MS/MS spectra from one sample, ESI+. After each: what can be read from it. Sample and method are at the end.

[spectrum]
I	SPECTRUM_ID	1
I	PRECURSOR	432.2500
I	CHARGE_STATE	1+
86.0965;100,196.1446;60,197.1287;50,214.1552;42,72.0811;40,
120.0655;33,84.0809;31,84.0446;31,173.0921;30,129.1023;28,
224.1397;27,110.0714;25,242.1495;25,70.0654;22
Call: Fragments with one fitting formula: 173.0921 C7H13N2O3+, 129.1023 C6H13N2O+, 120.0655 C4H10NO3+, 110.0714 C5H8N3+, 86.0965 C5H12N+, 84.0809 C5H10N+, 84.0446 C4H6NO+, 72.0811 C4H10N+, 70.0654 C4H8N+. Possible markers: 110.0714 (histidine immonium), 86.0965 (leucine or isoleucine immonium), 84.0809 (lysine or pipecolate immonium). Retention 0.6 min.

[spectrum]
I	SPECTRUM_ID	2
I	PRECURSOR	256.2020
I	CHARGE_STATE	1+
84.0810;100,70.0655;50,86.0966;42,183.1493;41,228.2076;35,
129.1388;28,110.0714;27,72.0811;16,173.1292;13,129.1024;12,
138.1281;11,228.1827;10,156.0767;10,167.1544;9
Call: Tentative composition C13H26N3O2+. Confidence 0.71. Retention 0.7 min.
Fragment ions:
70.0655: C4H8N+
72.0811: C4H10N+
84.0810: C5H10N+
86.0966: C5H12N+
110.0714: C5H8N3+
129.1024: C6H13N2O+
129.1388: C7H17N2+
138.1281: C9H16N+
156.0767: C6H10N3O2+
167.1544: C10H19N2+ loss of C3H7NO2
173.1292: C8H17N2O2+ loss of C5H9N
183.1493: C10H19N2O+ loss of C3H7NO
228.2076: C12H26N3O+ loss of CO

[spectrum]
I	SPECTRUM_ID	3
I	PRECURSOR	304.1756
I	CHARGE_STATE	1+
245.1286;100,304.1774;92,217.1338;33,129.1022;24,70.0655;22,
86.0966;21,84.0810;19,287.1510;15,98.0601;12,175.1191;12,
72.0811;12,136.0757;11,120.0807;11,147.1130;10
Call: Likely N=C(N)NCCCC1NC(=O)C(Cc2ccccc2)NC1=O or a close isomer (C15H21N5O2, [M+H]+). Class: Carboxylic acids and derivatives. Confidence 0.73. Retention 0.7 min.
Chance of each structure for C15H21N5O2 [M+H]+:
N=C(N)NCCCC1NC(=O)C(Cc2ccccc2)NC1=O: 73%
other: 27%
Fragment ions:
70.0655: C4H8N+
72.0811: C4H10N+
84.0810: C5H10N+
86.0966: C5H12N+
98.0601: C5H8NO+
120.0807: C8H10N+
129.1022: C6H13N2O+
136.0757: C8H10NO+
147.1130: C6H15N2O2+
175.1191: C6H15N4O2+
217.1338: C13H17N2O+ loss of C2H5N3O
245.1286: C14H17N2O2+ loss of CH5N3
287.1510: C15H19N4O2+ loss of NH3
304.1774: C15H22N5O2+ precursor

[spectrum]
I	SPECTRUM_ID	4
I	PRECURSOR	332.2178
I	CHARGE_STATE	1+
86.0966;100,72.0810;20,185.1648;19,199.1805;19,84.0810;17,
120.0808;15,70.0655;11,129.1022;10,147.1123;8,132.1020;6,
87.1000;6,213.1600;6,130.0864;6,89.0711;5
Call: C15H30N3O5+; most likely C15H29N3O5 as [M+H]+. No structure assigned. Class: Polypeptides. Confidence 0.94. Retention 0.8 min.
Chance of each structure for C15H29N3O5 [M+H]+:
Ile-Ile-Ser, CCC(C)C(N)C(=O)NC(C(=O)NC(CO)C(=O)O)C(C)CC: 9%
Ile-Leu-Ser, CCC(C)C(N)C(=O)NC(CC(C)C)C(=O)NC(CO)C(=O)O: 8%
Leu-Ile-Ser, CCC(C)C(NC(=O)C(N)CC(C)C)C(=O)NC(CO)C(=O)O: 7%
Leu-Leu-Ser, CC(C)CC(N)C(=O)NC(CC(C)C)C(=O)NC(CO)C(=O)O: 5%
other: 71%
Fragment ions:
70.0655: C4H8N+
72.0810: C4H10N+
84.0810: C5H10N+
86.0966: C5H12N+
89.0711: C3H9N2O+
120.0808: C8H10N+
129.1022: C6H13N2O+
130.0864: C6H12NO2+
132.1020: C6H14NO2+
147.1123: C6H15N2O2+
185.1648: C10H21N2O+
199.1805: C11H23N2O+
213.1600: C11H21N2O2+

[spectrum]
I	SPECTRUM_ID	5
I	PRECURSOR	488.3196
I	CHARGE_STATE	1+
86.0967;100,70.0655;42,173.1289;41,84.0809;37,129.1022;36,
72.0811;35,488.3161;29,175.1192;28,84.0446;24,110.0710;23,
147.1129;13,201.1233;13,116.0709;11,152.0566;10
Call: Fragments with one fitting formula: 173.1289 C8H17N2O2+, 147.1129 C6H15N2O2+, 129.1022 C6H13N2O+, 116.0709 C5H10NO2+, 110.0710 C5H8N3+, 86.0967 C5H12N+, 84.0809 C5H10N+, 84.0446 C4H6NO+, 72.0811 C4H10N+, 70.0655 C4H8N+. Possible markers: 110.0710 (histidine immonium), 86.0967 (leucine or isoleucine immonium), 84.0809 (lysine or pipecolate immonium). Retention 0.9 min.

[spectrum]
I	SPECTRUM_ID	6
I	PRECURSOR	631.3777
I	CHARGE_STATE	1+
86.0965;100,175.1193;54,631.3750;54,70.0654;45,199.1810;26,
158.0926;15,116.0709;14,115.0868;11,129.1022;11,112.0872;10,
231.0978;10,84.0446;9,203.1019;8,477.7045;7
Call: C27H51N8O9+; most likely C27H50N8O9 as [M+H]+. No structure assigned. Class: Polypeptides. Confidence 0.85. Retention 0.9 min.
Fragment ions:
70.0654: C4H8N+
84.0446: C4H6NO+
86.0965: C5H12N+
112.0872: C5H10N3+
115.0868: C5H11N2O+
116.0709: C5H10NO2+
129.1022: C6H13N2O+
158.0926: C6H12N3O2+
175.1193: C6H15N4O2+
199.1810: C11H23N2O+
203.1019: C8H15N2O4+
231.0978: C9H15N2O5+
631.3750: C27H51N8O9+ precursor

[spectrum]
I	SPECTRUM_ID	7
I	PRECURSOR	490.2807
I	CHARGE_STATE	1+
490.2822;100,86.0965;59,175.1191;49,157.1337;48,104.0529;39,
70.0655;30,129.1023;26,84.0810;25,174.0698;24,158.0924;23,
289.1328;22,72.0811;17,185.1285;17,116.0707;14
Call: Tentative composition C20H40N7O5S+. Confidence 0.53. Retention 0.5 min.
Fragment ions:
70.0655: C4H8N+
72.0811: C4H10N+
84.0810: C5H10N+
86.0965: C5H12N+
104.0529: C4H10NS+
116.0707: C5H10NO2+
129.1023: C6H13N2O+
157.1337: C8H17N2O+
158.0924: C6H12N3O2+
174.0698: C6H12N3OS+
175.1191: C6H15N4O2+
185.1285: C9H17N2O2+
289.1328: C11H21N4O3S+
490.2822: C20H40N7O5S+ precursor

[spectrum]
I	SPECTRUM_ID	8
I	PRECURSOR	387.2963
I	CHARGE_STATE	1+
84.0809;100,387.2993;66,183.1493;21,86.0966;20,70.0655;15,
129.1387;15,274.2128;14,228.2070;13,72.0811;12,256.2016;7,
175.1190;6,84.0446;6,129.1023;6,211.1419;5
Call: Fragments with one fitting formula: 129.1387 C7H17N2+, 129.1023 C6H13N2O+, 86.0966 C5H12N+, 84.0809 C5H10N+, 84.0446 C4H6NO+, 72.0811 C4H10N+, 70.0655 C4H8N+. Possible markers: 86.0966 (leucine or isoleucine immonium), 84.0809 (lysine or pipecolate immonium), 70.0655 (proline immonium). Candidate ion formulas, none certain: C19H39N4O4+ (94% of fragment height). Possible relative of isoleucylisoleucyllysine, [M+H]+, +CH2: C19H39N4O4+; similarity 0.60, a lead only. Retention 0.7 min.

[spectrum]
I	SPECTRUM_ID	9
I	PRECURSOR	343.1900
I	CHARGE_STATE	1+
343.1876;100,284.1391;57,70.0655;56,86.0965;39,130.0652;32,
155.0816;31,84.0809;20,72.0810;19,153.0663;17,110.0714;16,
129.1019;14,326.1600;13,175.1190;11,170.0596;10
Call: Fragments with one fitting formula: 155.0816 C7H11N2O2+, 153.0663 C7H9N2O2+, 130.0652 C9H8N+, 110.0714 C5H8N3+, 86.0965 C5H12N+, 84.0809 C5H10N+, 72.0810 C4H10N+, 70.0655 C4H8N+. Possible markers: 130.0652 (indole methylene), 110.0714 (histidine immonium), 86.0965 (leucine or isoleucine immonium). Retention 0.8 min.

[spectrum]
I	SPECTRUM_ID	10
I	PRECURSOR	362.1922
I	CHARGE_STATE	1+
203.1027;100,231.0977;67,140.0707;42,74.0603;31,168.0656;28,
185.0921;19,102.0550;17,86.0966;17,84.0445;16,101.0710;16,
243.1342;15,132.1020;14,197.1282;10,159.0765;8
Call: Tentatively Thr-Glu-Ile, CCC(C)C(NC(=O)C(CCC(=O)O)NC(=O)C(N)C(C)O)C(=O)O or a related isomer (C15H27N3O7, [M+H]+). Class: Polypeptides. Confidence 0.52. Retention 1.0 min.
Chance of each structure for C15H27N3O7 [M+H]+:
Thr-Glu-Leu, CC(C)CC(NC(=O)C(CCC(=O)O)NC(=O)C(N)C(C)O)C(=O)O: 25%
Thr-Glu-Ile, CCC(C)C(NC(=O)C(CCC(=O)O)NC(=O)C(N)C(C)O)C(=O)O: 9%
other: 66%
Fragment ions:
74.0603: C3H8NO+
84.0445: C4H6NO+
86.0966: C5H12N+
101.0710: C4H9N2O+
102.0550: C4H8NO2+
132.1020: C6H14NO2+
140.0707: C7H10NO2+
159.0765: C6H11N2O3+
168.0656: C8H10NO3+
185.0921: C8H13N2O3+
197.1282: C10H17N2O2+
203.1027: C8H15N2O4+
231.0977: C9H15N2O5+
243.1342: C11H19N2O4+

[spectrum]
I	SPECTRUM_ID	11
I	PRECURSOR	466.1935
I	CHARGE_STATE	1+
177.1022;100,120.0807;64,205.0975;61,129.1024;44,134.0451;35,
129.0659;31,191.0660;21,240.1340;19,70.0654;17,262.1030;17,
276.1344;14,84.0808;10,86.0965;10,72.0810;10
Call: Tentatively CC(NC(=O)C(Cc1ccccc1)NC(=O)CN)C(=O)NCC(=O)NC(CC(=O)O)C(=O)O or a related isomer (C20H27N5O8, [M+H]+). Class: Polypeptides. Confidence 0.62. Retention 0.8 min.
Chance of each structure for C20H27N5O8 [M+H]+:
CC(NC(=O)C(Cc1ccccc1)NC(=O)CN)C(=O)NCC(=O)NC(CC(=O)O)C(=O)O: 62%
other: 38%
Fragment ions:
70.0654: C4H8N+
72.0810: C4H10N+
84.0808: C5H10N+
86.0965: C5H12N+
120.0807: C8H10N+
129.0659: C5H9N2O2+
129.1024: C6H13N2O+
134.0451: C4H8NO4+
177.1022: C10H13N2O+
191.0660: C6H11N2O5+
205.0975: C11H13N2O2+
240.1340: C11H18N3O3+
262.1030: C9H16N3O6+
276.1344: C14H18N3O3+

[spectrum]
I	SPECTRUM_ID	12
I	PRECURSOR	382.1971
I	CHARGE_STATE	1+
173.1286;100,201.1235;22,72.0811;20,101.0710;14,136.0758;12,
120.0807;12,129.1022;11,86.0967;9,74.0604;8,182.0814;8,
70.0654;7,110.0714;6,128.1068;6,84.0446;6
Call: Tentatively Thr-Val-Tyr, CC(C)C(NC(=O)C(N)C(C)O)C(=O)NC(Cc1ccc(O)cc1)C(=O)O or a related isomer (C18H27N3O6, [M+H]+). Confidence 0.52. Retention 0.9 min.
Chance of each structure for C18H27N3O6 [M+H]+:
Thr-Val-Tyr, CC(C)C(NC(=O)C(N)C(C)O)C(=O)NC(Cc1ccc(O)cc1)C(=O)O: 20%
Val-Thr-Tyr, CC(C)C(N)C(=O)NC(C(=O)NC(Cc1ccc(O)cc1)C(=O)O)C(C)O: 5%
Ser-Ile-Tyr, CCC(C)C(NC(=O)C(N)CO)C(=O)NC(Cc1ccc(O)cc1)C(=O)O: 5%
other: 70%
Fragment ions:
70.0654: C4H8N+
72.0811: C4H10N+
74.0604: C3H8NO+
84.0446: C4H6NO+
86.0967: C5H12N+
101.0710: C4H9N2O+
110.0714: C5H8N3+
120.0807: C8H10N+
128.1068: C7H14NO+
129.1022: C6H13N2O+
136.0758: C8H10NO+
173.1286: C8H17N2O2+
182.0814: C9H12NO3+
201.1235: C9H17N2O3+

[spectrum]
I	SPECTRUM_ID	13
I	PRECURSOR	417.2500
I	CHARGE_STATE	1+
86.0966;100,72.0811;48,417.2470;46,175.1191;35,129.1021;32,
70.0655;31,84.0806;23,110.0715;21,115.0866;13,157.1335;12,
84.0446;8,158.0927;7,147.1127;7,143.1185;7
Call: Fragments with one fitting formula: 158.0927 C6H12N3O2+, 157.1335 C8H17N2O+, 147.1127 C6H15N2O2+, 143.1185 C7H15N2O+, 115.0866 C5H11N2O+, 110.0715 C5H8N3+, 86.0966 C5H12N+, 84.0806 C5H10N+, 84.0446 C4H6NO+, 72.0811 C4H10N+, 70.0655 C4H8N+. Possible markers: 110.0715 (histidine immonium), 86.0966 (leucine or isoleucine immonium), 84.0806 (lysine or pipecolate immonium). Candidate ion formulas, none certain: C22H33N4O4+ (100% of fragment height). Retention 0.9 min.

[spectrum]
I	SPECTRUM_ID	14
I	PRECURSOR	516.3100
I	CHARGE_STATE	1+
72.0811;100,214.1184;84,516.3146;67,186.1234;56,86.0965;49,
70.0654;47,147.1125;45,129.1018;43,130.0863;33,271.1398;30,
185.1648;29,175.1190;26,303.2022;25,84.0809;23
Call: Fragments with one fitting formula: 147.1125 C6H15N2O2+, 130.0863 C6H12NO2+, 86.0965 C5H12N+, 84.0809 C5H10N+, 72.0811 C4H10N+, 70.0654 C4H8N+. Possible markers: 86.0965 (leucine or isoleucine immonium), 84.0809 (lysine or pipecolate immonium), 70.0654 (proline immonium). Candidate ion formulas, none certain: C25H46N3O6S+ (95% of fragment height). Retention 1.0 min.

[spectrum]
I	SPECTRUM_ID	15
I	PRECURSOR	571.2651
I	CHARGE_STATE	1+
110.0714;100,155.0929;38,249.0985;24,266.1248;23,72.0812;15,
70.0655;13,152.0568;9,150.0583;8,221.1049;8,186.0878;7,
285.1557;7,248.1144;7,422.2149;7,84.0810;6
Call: Likely CSCCC(NC(=O)C(NC(=O)CNC(=O)C(CCC(N)=O)NC(=O)C(N)Cc1cnc[nH]1)C(C)C)C(=O)O or a close isomer (C23H38N8O7S, [M+H]+). Confidence 0.72. Retention 0.5 min.
Chance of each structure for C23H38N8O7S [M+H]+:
CSCCC(NC(=O)C(NC(=O)CNC(=O)C(CCC(N)=O)NC(=O)C(N)Cc1cnc[nH]1)C(C)C)C(=O)O: 72%
other: 28%
Fragment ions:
70.0655: C4H8N+
72.0812: C4H10N+
84.0810: C5H10N+
110.0714: C5H8N3+
150.0583: C5H12NO2S+
152.0568: C5H6N5O+
155.0929: C6H11N4O+
186.0878: C7H12N3O3+
248.1144: C11H14N5O2+
249.0985: C11H13N4O3+
285.1557: C12H21N4O4+
422.2149: C18H28N7O5+

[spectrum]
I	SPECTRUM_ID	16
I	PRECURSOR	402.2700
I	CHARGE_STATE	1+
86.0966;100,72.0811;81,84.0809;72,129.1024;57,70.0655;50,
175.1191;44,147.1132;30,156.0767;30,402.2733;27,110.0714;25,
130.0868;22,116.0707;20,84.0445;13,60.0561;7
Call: Tentative composition C18H36N5O5+. Confidence 0.70. Retention 1.0 min.
Fragment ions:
70.0655: C4H8N+
72.0811: C4H10N+
84.0445: C4H6NO+
84.0809: C5H10N+
86.0966: C5H12N+
110.0714: C5H8N3+
116.0707: C5H10NO2+
129.1024: C6H13N2O+
130.0868: C6H12NO2+
147.1132: C6H15N2O2+
156.0767: C6H10N3O2+
175.1191: C6H15N4O2+
402.2733: C18H36N5O5+ precursor

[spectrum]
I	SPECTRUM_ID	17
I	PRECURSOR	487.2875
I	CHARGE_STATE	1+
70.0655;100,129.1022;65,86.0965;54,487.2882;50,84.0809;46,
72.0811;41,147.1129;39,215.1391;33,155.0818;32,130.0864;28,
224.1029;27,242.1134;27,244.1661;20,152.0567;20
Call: C21H39N6O7+; most likely C21H38N6O7 as [M+H]+. No structure assigned. Confidence 0.75. Retention 0.6 min.
Chance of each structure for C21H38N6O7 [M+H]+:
CC(C)C(NC(=O)C(CO)NC(=O)C1CCCN1C(=O)CN)C(=O)NC(CCCCN)C(=O)O (in silico): 7%
CC(C)C(NC(=O)C(CO)NC(=O)CNC(=O)C1CCCN1)C(=O)NC(CCCCN)C(=O)O (in silico): 3%
other: 90%
Fragment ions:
70.0655: C4H8N+
72.0811: C4H10N+
84.0809: C5H10N+
86.0965: C5H12N+
129.1022: C6H13N2O+
130.0864: C6H12NO2+
147.1129: C6H15N2O2+
152.0567: C5H6N5O+
155.0818: C7H11N2O2+
215.1391: C10H19N2O3+
224.1029: C10H14N3O3+
242.1134: C10H16N3O4+
244.1661: C11H22N3O3+
487.2882: C21H39N6O7+ precursor

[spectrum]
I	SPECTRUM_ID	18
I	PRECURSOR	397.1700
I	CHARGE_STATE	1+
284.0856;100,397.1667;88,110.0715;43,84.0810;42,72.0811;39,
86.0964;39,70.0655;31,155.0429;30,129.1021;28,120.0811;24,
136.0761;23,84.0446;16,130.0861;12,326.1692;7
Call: Fragments with one fitting formula: 136.0761 C8H10NO+, 120.0811 C8H10N+, 110.0715 C5H8N3+, 86.0964 C5H12N+, 84.0810 C5H10N+, 84.0446 C4H6NO+, 72.0811 C4H10N+, 70.0655 C4H8N+. Possible markers: 136.0761 (tyrosine immonium), 120.0811 (phenylalanine immonium), 110.0715 (histidine immonium). Retention 0.7 min.

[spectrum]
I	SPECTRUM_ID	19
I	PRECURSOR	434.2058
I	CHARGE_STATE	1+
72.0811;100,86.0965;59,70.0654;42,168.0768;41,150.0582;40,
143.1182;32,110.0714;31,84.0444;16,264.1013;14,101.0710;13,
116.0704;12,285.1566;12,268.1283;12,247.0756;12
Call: C17H32N5O6S+; most likely C17H31N5O6S as [M+H]+. No structure assigned. A better scan would help confirm this. Confidence 0.81. Retention 1.0 min.
Chance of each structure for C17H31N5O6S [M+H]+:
CSCCC(NC(=O)C(CC(N)=O)NC(=O)CNC(=O)C(N)CC(C)C)C(=O)O (in silico): 7%
CCC(C)C(N)C(=O)NCC(=O)NC(CC(N)=O)C(=O)NC(CCSC)C(=O)O (in silico): 3%
other: 90%
Fragment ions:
70.0654: C4H8N+
72.0811: C4H10N+
84.0444: C4H6NO+
86.0965: C5H12N+
101.0710: C4H9N2O+
110.0714: C5H8N3+
116.0704: C5H10NO2+
143.1182: C7H15N2O+
150.0582: C5H12NO2S+
168.0768: C7H10N3O2+
247.0756: C9H15N2O4S+
264.1013: C9H18N3O4S+
268.1283: C12H18N3O4+
285.1566: C12H21N4O4+

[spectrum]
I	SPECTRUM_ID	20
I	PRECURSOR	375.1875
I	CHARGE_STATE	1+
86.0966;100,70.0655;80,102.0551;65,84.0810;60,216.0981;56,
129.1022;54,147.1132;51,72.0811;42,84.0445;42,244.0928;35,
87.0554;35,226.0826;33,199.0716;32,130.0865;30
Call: Tentatively Asn-Glu-Ile, CCC(C)C(NC(=O)C(CCC(=O)O)NC(=O)C(N)CC(N)=O)C(=O)O or a related isomer (C15H26N4O7, [M+H]+). Confidence 0.52. Retention 0.9 min.
Chance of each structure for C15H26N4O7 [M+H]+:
Asn-Glu-Ile, CCC(C)C(NC(=O)C(CCC(=O)O)NC(=O)C(N)CC(N)=O)C(=O)O: 34%
Asn-Glu-Leu, CC(C)CC(NC(=O)C(CCC(=O)O)NC(=O)C(N)CC(N)=O)C(=O)O: 3%
other: 63%
Fragment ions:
70.0655: C4H8N+
72.0811: C4H10N+
84.0445: C4H6NO+
84.0810: C5H10N+
86.0966: C5H12N+
87.0554: C3H7N2O+
102.0551: C4H8NO2+
129.1022: C6H13N2O+
130.0865: C6H12NO2+
147.1132: C6H15N2O2+
199.0716: C8H11N2O4+
216.0981: C8H14N3O4+
226.0826: C9H12N3O4+
244.0928: C9H14N3O5+

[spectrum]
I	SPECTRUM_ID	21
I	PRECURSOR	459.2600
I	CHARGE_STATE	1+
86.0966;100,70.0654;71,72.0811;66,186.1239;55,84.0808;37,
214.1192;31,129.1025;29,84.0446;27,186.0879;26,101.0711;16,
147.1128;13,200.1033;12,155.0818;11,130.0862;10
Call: Tentative composition C24H35N4O5+. The call may need more than this one scan. Confidence 0.70. Retention 0.8 min.
Chance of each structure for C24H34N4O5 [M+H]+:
CC(C)C(N)C(=O)N1CCCC1C(=O)N1CCCC1C(=O)NC(Cc1ccccc1)C(=O)O (in silico): 14%
other: 86%
Fragment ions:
70.0654: C4H8N+
72.0811: C4H10N+
84.0446: C4H6NO+
84.0808: C5H10N+
86.0966: C5H12N+
101.0711: C4H9N2O+
129.1025: C6H13N2O+
130.0862: C6H12NO2+
147.1128: C6H15N2O2+
155.0818: C7H11N2O2+
186.0879: C7H12N3O3+
186.1239: C8H16N3O2+
200.1033: C8H14N3O3+
214.1192: C9H16N3O3+

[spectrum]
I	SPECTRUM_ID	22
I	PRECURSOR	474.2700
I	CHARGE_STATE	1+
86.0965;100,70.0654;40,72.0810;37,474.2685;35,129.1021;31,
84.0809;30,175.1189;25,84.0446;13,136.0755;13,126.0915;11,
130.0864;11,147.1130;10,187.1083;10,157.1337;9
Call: Fragments with one fitting formula: 157.1337 C8H17N2O+, 147.1130 C6H15N2O2+, 130.0864 C6H12NO2+, 129.1021 C6H13N2O+, 126.0915 C7H12NO+, 86.0965 C5H12N+, 84.0809 C5H10N+, 84.0446 C4H6NO+, 72.0810 C4H10N+, 70.0654 C4H8N+. Possible markers: 86.0965 (leucine or isoleucine immonium), 84.0809 (lysine or pipecolate immonium), 70.0654 (proline immonium). Retention 0.7 min.

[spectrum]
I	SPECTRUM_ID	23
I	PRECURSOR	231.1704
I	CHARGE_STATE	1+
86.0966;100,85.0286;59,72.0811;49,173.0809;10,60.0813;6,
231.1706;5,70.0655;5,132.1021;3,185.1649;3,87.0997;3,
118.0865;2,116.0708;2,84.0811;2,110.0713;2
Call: Tentatively ValylIsoleucine, CCC(C)C(NC(=O)C(N)C(C)C)C(=O)O or a related isomer (C11H22N2O3, [M+H]+). Class: Carboxylic acids and derivatives. Confidence 0.52. Retention 0.7 min.
Fragment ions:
60.0813: C3H10N+
70.0655: C4H8N+
72.0811: C4H10N+
85.0286: C4H5O2+
86.0966: C5H12N+
231.1706: C11H23N2O3+ precursor

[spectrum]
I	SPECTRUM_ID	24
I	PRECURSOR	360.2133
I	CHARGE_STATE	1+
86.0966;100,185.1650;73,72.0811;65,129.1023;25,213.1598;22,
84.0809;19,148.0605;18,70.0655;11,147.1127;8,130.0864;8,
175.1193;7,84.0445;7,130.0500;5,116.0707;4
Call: Tentatively Leu-Val-Glu, CC(C)CC(N)C(=O)NC(C(=O)NC(CCC(=O)O)C(=O)O)C(C)C or a related isomer (C16H29N3O6, [M+H]+). Class: Polypeptides. Confidence 0.51. Retention 0.6 min.
Chance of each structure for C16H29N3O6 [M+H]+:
Val-Ile-Glu, CCC(C)C(NC(=O)C(N)C(C)C)C(=O)NC(CCC(=O)O)C(=O)O: 6%
Leu-Val-Glu, CC(C)CC(N)C(=O)NC(C(=O)NC(CCC(=O)O)C(=O)O)C(C)C: 4%
Ile-Val-Glu, CCC(C)C(N)C(=O)NC(C(=O)NC(CCC(=O)O)C(=O)O)C(C)C: 4%
other: 86%
Fragment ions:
70.0655: C4H8N+
72.0811: C4H10N+
84.0445: C4H6NO+
84.0809: C5H10N+
86.0966: C5H12N+
116.0707: C5H10NO2+
129.1023: C6H13N2O+
130.0500: C5H8NO3+
130.0864: C6H12NO2+
147.1127: C6H15N2O2+
148.0605: C5H10NO4+
185.1650: C10H21N2O+
213.1598: C11H21N2O2+

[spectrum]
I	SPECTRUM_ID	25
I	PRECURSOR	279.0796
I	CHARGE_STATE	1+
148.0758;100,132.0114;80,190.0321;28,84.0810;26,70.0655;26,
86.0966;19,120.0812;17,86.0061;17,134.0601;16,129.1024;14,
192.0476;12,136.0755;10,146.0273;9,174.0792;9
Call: [M+H]+ of C13H14N2O3S; best candidate, uncertain: O=C(O)C1CSC(Cc2c[nH]c3ccc(O)cc23)N1. Confidence 0.68. Retention 1.0 min.
Chance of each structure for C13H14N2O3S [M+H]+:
O=C(O)C1CSC(Cc2c[nH]c3ccc(O)cc23)N1: 68%
other: 32%
Fragment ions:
70.0655: C4H8N+
84.0810: C5H10N+
86.0061: C3H4NS+
120.0812: C8H10N+
132.0114: C4H6NO2S+
134.0601: C8H8NO+
136.0755: C8H10NO+
146.0273: C5H8NO2S+
148.0758: C9H10NO+
190.0321: C10H8NOS+ loss of C3H7NO2
192.0476: C10H10NOS+ loss of C3H5NO2

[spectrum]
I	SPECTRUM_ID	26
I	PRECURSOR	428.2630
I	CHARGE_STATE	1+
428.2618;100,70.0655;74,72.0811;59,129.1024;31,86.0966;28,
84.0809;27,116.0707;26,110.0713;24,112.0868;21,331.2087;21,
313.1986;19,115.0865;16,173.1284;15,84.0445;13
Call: C18H34N7O5+; most likely C18H33N7O5 as [M+H]+. No structure assigned. Confidence 0.81. Retention 0.6 min.
Chance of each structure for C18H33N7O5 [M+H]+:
CC(C)C(N)C(=O)NCC(=O)NC(CCCNC(=N)N)C(=O)N1CCCC1C(=O)O (in silico): 10%
other: 90%
Fragment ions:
70.0655: C4H8N+
72.0811: C4H10N+
84.0445: C4H6NO+
84.0809: C5H10N+
86.0966: C5H12N+
110.0713: C5H8N3+
112.0868: C5H10N3+
115.0865: C5H11N2O+
116.0707: C5H10NO2+
129.1024: C6H13N2O+
173.1284: C8H17N2O2+
313.1986: C13H25N6O3+
331.2087: C13H27N6O4+ loss of C5H7NO
428.2618: C18H34N7O5+ precursor

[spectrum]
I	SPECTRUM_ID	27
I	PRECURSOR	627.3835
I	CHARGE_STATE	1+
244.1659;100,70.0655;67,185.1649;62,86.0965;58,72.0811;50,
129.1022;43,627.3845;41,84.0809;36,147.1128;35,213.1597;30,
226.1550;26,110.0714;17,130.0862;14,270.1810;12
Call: C28H51N8O8+; most likely C28H50N8O8 as [M+H]+. No structure assigned. Confidence 0.80. Retention 0.5 min.
Fragment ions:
70.0655: C4H8N+
72.0811: C4H10N+
84.0809: C5H10N+
86.0965: C5H12N+
110.0714: C5H8N3+
129.1022: C6H13N2O+
130.0862: C6H12NO2+
147.1128: C6H15N2O2+
185.1649: C10H21N2O+
213.1597: C11H21N2O2+
226.1550: C11H20N3O2+
244.1659: C11H22N3O3+
270.1810: C13H24N3O3+
627.3845: C28H51N8O8+ precursor

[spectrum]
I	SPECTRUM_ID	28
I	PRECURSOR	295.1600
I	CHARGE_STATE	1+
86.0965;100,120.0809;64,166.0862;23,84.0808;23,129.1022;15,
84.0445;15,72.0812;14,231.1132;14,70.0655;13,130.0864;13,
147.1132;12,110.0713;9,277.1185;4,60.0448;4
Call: Fragments with one fitting formula: 147.1132 C6H15N2O2+, 130.0864 C6H12NO2+, 129.1022 C6H13N2O+, 120.0809 C8H10N+, 110.0713 C5H8N3+, 86.0965 C5H12N+, 84.0808 C5H10N+, 84.0445 C4H6NO+, 72.0812 C4H10N+, 70.0655 C4H8N+. Possible markers: 120.0809 (phenylalanine immonium), 86.0965 (leucine or isoleucine immonium), 84.0808 (lysine or pipecolate immonium). Retention 1.0 min.

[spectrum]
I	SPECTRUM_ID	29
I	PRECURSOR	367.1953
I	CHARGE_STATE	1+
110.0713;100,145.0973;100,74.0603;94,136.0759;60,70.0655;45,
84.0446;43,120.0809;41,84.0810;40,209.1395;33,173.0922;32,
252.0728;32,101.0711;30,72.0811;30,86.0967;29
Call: C15H28N4NaO5+; most likely C15H28N4O5 as [M+Na]+. No structure assigned. This ion alone may not settle the call. Confidence 0.87. Retention 0.6 min.
Fragment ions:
70.0655: C4H8N+
72.0811: C4H10N+
74.0603: C3H8NO+
84.0446: C4H6NO+
84.0810: C5H10N+
86.0967: C5H12N+
101.0711: C4H9N2O+
110.0713: C5H8N3+
120.0809: C8H10N+
136.0759: C8H10NO+
145.0973: C6H13N2O2+
173.0922: C7H13N2O3+
209.1395: C10H17N4O+
252.0728: C9H13N2NaO5+•

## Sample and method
Organism: Mus musculus
Instrument: Q Exactive
Method: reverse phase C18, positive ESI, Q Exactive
Material: colon
Extract: methanol-water (1:1)
Title: ABX 3D Mouse Plates 1-16
